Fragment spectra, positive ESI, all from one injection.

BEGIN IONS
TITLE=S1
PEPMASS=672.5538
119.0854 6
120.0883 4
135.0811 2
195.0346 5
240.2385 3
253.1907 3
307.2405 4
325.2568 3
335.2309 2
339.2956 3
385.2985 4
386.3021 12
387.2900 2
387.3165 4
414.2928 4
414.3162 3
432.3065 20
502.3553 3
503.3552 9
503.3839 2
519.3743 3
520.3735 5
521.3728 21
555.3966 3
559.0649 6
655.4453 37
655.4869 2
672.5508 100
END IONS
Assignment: Low-mass fragments fit 135.0811 C9H11O+, 119.0854 C9H11+. Formula: undetermined. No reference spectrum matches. RT = 5.1 min

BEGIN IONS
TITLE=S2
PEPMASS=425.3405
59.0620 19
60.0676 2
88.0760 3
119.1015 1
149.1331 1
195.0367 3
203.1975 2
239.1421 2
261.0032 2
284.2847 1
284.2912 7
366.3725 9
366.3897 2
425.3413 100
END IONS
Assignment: Low-mass fragments fit 149.1331 C11H17+, 88.0760 C4H10NO+. Formula: undetermined. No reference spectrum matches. RT = 5.2 min

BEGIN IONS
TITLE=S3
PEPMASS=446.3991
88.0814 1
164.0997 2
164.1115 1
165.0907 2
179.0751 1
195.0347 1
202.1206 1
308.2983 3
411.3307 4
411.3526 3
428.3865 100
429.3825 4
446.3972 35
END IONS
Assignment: Ion formula probably C29H52NO2+. Confidence 0.73. RT = 5.2 min.
Ranked candidates for C29H51NO2 [M+H]+: 10% Cc1c(C)c2c(c(C)c1NO)CCC(C)(CCCC(C)CCCC(C)CCCC(C)C)O2; 4% Cc1c(N)c(C)c2c(c1CO)OC(C)(CCCC(C)CCCC(C)CCCC(C)C)CC2 (in silico); 86% not listed
Assigned peaks: 446.3972 = C29H52NO2+ precursor; 428.3865 = C29H50NO+ (H2O lost)

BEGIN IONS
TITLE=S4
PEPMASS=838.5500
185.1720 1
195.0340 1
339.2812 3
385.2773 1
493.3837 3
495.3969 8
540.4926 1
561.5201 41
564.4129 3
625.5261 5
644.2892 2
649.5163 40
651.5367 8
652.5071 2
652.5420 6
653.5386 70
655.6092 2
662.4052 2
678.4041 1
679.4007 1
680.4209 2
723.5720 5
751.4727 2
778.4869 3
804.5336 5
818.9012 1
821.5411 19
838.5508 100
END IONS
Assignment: A weak lead: PS 40:6, C46H78NO10P, [M+H]+. The selected precursor is its M+2 isotope peak. Confidence 0.65. RT = 5.5 min

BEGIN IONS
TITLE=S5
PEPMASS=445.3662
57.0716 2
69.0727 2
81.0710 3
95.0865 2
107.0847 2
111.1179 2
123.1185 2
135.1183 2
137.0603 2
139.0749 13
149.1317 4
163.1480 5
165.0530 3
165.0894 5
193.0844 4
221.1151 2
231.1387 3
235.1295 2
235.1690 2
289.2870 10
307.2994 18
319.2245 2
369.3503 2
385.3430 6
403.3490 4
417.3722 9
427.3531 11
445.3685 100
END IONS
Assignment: Precursor loses CO to 417.3722. Low-mass fragments fit 163.1480 C12H19+, 111.1179 C8H15+, 95.0865 C7H11+, 81.0710 C6H9+. Formula: undetermined. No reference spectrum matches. RT = 6.0 min

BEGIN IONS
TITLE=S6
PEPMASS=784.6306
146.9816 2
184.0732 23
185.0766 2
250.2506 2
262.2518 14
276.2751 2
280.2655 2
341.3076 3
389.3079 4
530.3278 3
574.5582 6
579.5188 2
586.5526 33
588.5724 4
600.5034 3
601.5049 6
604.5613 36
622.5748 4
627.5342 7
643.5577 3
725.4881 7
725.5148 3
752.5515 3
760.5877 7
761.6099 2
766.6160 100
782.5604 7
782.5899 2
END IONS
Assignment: Formula: undetermined. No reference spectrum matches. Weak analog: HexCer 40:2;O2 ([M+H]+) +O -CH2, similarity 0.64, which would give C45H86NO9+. RT = 7.1 min

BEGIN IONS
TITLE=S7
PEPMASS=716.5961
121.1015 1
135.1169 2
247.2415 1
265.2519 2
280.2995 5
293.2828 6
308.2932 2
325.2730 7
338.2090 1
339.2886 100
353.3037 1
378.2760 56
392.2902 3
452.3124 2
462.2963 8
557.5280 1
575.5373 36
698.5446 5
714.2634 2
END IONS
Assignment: Ranked ion formulas (unconfirmed): C41H83NO6P+ (93% of fragment height). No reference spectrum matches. RT = 7.5 min

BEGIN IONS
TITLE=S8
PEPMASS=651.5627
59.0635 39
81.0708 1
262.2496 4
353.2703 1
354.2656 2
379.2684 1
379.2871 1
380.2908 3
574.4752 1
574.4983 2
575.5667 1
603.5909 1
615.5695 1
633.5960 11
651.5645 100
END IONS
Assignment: Ion formula C42H76NaO3+; adduct and structure open. This ion alone may not settle the call. RT = 7.6 min

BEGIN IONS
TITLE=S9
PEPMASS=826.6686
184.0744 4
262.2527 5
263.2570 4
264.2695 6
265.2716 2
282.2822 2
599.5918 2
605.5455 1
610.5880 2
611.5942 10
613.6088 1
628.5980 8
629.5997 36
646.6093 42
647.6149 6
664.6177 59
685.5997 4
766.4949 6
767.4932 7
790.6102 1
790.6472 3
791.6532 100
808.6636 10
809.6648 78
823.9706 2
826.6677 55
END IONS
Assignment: Precursor loses C6H10O5 to 664.6177, C6H12O6 to 646.6093. Formula: undetermined. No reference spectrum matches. RT = 7.6 min

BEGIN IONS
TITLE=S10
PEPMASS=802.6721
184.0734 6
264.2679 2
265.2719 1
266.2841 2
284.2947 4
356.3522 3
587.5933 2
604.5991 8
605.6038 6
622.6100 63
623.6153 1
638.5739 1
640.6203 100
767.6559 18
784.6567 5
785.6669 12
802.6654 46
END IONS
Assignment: Probably HexCer 40:0;O3, C46H91NO9, as [M+H]+. Confidence 0.79. RT = 7.9 min.
Assigned peaks: 640.6203 = C40H82NO4+ (C6H10O5 lost); 622.6100 = C40H80NO3+ (C6H12O6 lost); 605.6038 = C44H77+ (C2H15NO9 lost)

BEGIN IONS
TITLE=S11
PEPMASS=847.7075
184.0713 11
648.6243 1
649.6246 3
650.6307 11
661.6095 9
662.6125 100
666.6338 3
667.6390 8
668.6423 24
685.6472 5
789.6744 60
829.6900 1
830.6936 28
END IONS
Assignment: Ion formula probably C48H96NO10+. The selected precursor is its M+1 isotope peak. RT = 8.1 min

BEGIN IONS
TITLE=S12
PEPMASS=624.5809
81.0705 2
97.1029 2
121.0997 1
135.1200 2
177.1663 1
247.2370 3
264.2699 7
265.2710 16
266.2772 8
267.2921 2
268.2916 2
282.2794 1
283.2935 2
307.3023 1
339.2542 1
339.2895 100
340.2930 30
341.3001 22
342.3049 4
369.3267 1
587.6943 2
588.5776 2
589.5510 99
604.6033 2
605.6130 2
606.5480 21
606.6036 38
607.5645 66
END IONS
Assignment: Ion formula probably C39H76NO4+. The selected precursor is its M+2 isotope peak. RT = 8.6 min

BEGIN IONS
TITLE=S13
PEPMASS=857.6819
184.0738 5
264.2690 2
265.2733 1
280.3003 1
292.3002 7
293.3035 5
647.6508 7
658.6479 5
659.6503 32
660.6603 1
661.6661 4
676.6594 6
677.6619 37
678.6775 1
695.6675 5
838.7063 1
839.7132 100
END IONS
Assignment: Ion formula probably C49H95NO8P+. The selected precursor is its M+1 isotope peak. RT = 8.7 min

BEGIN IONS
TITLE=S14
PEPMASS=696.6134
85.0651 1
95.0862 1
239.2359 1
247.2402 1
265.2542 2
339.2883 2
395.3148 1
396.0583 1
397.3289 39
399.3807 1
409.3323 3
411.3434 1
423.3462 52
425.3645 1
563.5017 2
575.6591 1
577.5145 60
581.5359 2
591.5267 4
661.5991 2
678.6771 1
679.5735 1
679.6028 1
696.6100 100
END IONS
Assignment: Ion formula C42H82NO6+; adduct and structure open. RT = 9.1 min

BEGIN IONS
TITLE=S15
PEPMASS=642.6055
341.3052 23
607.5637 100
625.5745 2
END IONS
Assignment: Ion formula probably C39H80NO5+. RT = 9.4 min.
Assigned peaks: 607.5637 = C39H75O4+ (H2O + NH3 lost); 341.3052 = C21H41O3+

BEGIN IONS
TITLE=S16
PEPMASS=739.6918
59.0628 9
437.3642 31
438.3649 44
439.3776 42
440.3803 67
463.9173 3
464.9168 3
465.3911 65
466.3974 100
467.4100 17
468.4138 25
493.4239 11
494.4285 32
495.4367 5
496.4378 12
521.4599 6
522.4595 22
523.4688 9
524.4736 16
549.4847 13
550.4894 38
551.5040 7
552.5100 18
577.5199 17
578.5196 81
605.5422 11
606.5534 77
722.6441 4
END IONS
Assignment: Ion formula probably C45H91N2O5+. This ion alone may not settle the call. RT = 9.6 min

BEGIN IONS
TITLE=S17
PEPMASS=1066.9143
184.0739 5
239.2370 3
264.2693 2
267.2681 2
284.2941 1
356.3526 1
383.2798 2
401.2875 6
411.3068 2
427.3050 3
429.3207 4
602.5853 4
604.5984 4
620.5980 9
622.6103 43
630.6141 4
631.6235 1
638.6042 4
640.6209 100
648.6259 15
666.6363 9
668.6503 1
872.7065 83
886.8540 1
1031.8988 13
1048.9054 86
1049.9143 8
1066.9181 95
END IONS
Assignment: [M+H]+ of C64H123NO10; a weak lead is CCCCCCCCCCCC=CC(O)C(COC1OC(CO)C(O)C(O)C1OC(=O)CCCCCCCCCCCCCCC)NC(=O)C(O)CCCCCCCCCCCCCCCCCCCCCCCC or something close to it. Confidence 0.52. RT = 9.9 min.
Assigned peaks: 1066.9181 = C64H124NO10+ precursor; 1048.9054 = C64H122NO9+ (H2O lost); 666.6363 = C42H84NO4+; 648.6259 = C42H82NO3+; 640.6209 = C40H82NO4+; 622.6103 = C40H80NO3+; 620.5980 = C40H78NO3+; 429.3207 = C24H45O6+; 401.2875 = C22H41O6+

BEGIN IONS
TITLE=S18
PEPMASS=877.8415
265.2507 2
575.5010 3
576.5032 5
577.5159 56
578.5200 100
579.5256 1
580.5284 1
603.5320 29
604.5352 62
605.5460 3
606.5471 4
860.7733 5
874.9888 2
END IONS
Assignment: Ion formula probably C56H110NO5+. The selected precursor is its M+1 isotope peak. RT = 11.0 min

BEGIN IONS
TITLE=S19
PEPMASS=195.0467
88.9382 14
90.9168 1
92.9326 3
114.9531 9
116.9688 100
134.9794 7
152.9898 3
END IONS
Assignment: Reads as inorganic or metal-containing ion. Confidence 0.80. RT = 11.1 min

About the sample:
Source: Mus musculus
Study design: Male mice of three strains (BKS, BL6, BTBR) with wild-type or db/+ or ob/+ genotypes were fed a control diet or a 54% lard high-fat diet for about 32 weeks. Lipidomics of sciatic nerve was used to find lipid changes linked to diet-induced peripheral neuropathy.
Genotype: wild type
Method: QTOF positive mode
Material: sciatic nerve
Strain: BTBR
Time: 36 weeks of age
Treatment: control diet
Study: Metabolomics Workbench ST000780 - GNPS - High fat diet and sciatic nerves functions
Keywords: Metabolomics Workbench, ST000780, MS analysis
